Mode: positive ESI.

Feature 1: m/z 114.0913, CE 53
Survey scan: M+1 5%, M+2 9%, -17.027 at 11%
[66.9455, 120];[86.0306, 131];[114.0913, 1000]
Best ion formula, uncertain: C6H12NO+. This scan alone may not settle the call. tR 21.0 min.

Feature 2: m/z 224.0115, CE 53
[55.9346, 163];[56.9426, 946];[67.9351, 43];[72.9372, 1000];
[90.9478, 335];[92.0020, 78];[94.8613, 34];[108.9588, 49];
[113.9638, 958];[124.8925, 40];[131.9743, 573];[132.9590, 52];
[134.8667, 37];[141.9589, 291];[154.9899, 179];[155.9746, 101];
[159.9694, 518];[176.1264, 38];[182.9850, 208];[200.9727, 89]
Likely inorganic or metal-containing ion. (p = 0.80) The spectrum may be mixed. tR 20.9 min.

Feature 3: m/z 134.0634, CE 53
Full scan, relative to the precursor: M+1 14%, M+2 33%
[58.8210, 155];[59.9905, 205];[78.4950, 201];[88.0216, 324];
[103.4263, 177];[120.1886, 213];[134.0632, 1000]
Ion C5H12NOS+, likely [M+H]+ of C5H11NOS; structure open. tR 21.1 min.

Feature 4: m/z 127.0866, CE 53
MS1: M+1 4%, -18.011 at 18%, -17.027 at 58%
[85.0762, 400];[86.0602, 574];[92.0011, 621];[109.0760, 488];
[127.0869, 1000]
Composition C6H11N2O+; not identified further. (p = 0.99). tR 20.7 min.
Peak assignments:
127.0869 C6H11N2O+ precursor
109.0760 C6H9N2+ (loss of H2O)
86.0602 C4H8NO+ (loss of C2H3N)
85.0762 C4H9N2+ (loss of C2H2O)

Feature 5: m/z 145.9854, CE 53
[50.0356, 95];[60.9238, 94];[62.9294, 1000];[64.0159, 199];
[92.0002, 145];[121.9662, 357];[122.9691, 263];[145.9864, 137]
Likely inorganic or metal-containing ion. (p = 0.80). tR 20.6 min.

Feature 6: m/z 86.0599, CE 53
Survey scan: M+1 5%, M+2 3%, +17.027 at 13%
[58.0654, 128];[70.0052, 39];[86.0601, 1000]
Composition C4H8NO+; not identified further. This scan alone may not settle the call. (p = 0.91). tR 21.2 min.
Peak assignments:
86.0601 C4H8NO+ precursor
58.0654 C3H8N+ (loss of CO)
Possible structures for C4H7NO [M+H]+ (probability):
1,3-dimethylaziridin-2-one, CC1C(=O)N1C (28%)
3-ethylaziridin-2-one, CCC1NC1=O (4%)
3,3-dimethylaziridin-2-one, CC1(C)NC1=O (4%)
other (64%)

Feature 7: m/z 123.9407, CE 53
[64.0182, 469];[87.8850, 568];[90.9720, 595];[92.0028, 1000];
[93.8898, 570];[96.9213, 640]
Likely inorganic or metal-containing ion. (p = 0.65). tR 20.8 min.

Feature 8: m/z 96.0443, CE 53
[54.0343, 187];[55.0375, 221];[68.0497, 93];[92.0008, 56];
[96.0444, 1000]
Composition C5H6NO+; not identified further. (p = 0.95) The spectrum may be mixed. tR 20.9 min.
Peak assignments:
96.0444 C5H6NO+ precursor
68.0497 C4H6N+ (loss of CO)
54.0343 C3H4N+ (loss of C2H2O)

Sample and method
Instrument: Thermo Q Exactive Orbitrap
Study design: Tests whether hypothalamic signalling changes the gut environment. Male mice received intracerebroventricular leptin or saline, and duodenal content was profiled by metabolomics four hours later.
Run type: blank
Data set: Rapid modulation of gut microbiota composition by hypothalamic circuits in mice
